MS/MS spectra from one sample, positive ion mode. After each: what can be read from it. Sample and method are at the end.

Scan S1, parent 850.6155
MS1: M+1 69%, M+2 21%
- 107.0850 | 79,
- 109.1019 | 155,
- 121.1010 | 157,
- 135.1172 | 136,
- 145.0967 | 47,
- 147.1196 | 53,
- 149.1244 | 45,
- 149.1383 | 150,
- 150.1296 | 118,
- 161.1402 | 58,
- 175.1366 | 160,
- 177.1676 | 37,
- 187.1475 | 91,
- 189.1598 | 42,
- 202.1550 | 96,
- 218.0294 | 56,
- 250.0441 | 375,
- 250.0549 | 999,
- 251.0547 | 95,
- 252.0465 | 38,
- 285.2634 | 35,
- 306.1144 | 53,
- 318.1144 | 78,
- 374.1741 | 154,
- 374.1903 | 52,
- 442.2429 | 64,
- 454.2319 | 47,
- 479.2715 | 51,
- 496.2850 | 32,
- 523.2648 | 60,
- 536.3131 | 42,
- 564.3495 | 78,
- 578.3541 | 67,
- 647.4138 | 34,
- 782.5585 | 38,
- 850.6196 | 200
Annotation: Fragments with one fitting formula: 161.1402 C6H17N4O+, 109.1019 C8H13+, 107.0850 C8H11+. Formula: undetermined. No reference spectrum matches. RT = 6.7 min CE 20.

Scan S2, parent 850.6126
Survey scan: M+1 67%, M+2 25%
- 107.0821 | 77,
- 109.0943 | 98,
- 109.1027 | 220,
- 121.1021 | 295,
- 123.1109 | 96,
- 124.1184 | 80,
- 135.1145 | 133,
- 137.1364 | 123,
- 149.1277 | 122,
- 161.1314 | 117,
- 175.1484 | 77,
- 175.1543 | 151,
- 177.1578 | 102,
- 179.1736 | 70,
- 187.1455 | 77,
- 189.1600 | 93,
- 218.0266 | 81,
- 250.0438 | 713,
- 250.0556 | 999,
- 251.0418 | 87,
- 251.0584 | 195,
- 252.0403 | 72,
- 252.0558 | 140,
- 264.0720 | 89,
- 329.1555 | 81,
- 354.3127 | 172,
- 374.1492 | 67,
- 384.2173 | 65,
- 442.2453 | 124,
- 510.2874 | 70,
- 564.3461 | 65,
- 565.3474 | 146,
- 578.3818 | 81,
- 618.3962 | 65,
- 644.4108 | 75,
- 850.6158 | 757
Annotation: Formula: undetermined. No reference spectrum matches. RT = 6.8 min CE 20.

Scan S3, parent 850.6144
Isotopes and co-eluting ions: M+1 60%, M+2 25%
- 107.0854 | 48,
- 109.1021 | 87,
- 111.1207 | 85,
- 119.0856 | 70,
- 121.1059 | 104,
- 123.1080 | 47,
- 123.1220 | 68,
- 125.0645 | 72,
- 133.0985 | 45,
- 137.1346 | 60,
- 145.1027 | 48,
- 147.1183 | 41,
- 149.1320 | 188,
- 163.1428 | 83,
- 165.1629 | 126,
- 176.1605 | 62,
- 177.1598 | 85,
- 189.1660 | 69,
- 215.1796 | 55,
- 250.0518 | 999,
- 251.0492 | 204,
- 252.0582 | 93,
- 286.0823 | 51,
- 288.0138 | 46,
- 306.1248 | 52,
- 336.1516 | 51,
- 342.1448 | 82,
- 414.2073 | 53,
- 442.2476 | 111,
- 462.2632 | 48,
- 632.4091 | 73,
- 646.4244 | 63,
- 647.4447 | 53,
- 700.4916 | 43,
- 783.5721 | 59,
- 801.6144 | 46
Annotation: Fragments with one fitting formula: 119.0856 C9H11+, 109.1021 C8H13+. Formula: undetermined. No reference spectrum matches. RT = 6.8 min CE 20.

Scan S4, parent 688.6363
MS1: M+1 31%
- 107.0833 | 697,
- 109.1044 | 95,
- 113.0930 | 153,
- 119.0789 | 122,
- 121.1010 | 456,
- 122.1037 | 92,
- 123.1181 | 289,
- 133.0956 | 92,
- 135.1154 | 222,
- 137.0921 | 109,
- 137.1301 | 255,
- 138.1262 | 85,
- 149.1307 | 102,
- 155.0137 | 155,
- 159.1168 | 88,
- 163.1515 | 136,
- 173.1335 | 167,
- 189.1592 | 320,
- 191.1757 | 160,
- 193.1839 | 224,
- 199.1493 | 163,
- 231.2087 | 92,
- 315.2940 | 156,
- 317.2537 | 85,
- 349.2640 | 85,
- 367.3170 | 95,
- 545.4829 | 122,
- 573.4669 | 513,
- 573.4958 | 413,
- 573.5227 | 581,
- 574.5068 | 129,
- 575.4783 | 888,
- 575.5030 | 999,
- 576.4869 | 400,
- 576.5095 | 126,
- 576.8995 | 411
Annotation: Fragments with one fitting formula: 173.1335 C13H17+, 159.1168 C12H15+. Formula: undetermined. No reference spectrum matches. RT = 6.9 min CE 20.

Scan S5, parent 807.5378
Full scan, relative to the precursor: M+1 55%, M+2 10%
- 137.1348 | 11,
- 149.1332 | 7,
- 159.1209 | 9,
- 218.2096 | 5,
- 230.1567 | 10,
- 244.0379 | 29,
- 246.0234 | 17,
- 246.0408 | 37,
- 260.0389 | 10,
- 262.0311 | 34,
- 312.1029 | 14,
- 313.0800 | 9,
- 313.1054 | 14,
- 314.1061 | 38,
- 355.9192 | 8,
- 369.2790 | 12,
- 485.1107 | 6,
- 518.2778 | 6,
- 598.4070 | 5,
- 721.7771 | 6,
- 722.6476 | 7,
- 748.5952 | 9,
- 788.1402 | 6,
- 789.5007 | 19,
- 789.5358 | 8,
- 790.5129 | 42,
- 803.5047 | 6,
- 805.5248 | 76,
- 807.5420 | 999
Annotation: Neutral losses: NH3 to 790.5129, H2O to 789.5358. Formula: undetermined. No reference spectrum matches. RT = 6.9 min CE 20.

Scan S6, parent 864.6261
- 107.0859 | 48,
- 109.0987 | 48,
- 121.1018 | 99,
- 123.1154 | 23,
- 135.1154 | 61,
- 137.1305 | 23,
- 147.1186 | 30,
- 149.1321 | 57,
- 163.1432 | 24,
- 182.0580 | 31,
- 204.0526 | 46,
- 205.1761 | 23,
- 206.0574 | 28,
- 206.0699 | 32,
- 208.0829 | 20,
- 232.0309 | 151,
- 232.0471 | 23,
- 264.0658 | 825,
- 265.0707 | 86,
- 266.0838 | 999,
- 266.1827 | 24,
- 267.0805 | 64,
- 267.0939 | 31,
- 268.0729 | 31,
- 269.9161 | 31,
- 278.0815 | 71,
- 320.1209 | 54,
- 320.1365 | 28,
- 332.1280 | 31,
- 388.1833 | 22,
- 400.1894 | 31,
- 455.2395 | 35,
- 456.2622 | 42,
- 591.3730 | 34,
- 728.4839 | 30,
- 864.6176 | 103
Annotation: Formula: undetermined. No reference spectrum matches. RT = 6.9 min CE 20.

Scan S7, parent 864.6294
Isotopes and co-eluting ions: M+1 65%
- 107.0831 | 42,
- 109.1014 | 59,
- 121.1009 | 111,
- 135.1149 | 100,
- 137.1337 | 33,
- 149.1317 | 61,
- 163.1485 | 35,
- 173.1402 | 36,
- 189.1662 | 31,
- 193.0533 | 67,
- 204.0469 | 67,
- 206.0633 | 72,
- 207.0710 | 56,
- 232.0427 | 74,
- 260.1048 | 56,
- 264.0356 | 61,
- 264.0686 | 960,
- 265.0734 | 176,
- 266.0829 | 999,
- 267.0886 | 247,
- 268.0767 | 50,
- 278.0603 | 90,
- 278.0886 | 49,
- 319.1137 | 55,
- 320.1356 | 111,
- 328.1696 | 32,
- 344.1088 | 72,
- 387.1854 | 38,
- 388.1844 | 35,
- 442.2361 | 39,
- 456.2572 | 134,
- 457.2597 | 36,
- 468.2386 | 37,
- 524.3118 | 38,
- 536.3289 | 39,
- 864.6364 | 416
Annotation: Fragments with one fitting formula: 109.1014 C8H13+. Formula: undetermined. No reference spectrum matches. RT = 6.9 min CE 20.

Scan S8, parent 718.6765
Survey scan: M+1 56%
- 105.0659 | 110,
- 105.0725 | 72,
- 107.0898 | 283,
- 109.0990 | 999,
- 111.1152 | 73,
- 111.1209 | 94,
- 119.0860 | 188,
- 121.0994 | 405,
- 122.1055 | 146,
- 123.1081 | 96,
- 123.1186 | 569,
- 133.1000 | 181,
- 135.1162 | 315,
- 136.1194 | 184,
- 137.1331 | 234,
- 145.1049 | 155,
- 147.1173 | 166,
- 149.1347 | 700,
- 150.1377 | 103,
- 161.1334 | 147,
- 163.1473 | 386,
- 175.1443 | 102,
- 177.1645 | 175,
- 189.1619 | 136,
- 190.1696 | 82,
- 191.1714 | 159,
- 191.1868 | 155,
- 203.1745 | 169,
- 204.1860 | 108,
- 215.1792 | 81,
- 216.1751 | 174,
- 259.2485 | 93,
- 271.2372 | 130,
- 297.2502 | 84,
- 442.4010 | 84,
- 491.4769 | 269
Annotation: Fragments with one fitting formula: 161.1334 C12H17+, 147.1173 C11H15+, 137.1331 C10H17+, 119.0860 C9H11+. Formula: undetermined. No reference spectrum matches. RT = 6.9 min CE 20.

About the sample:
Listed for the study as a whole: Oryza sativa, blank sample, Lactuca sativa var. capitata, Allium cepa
Instrument: Waters Xevo G2 Q-Tof
Run details: organism: Laurus nobilis; tissue: leaf
Project: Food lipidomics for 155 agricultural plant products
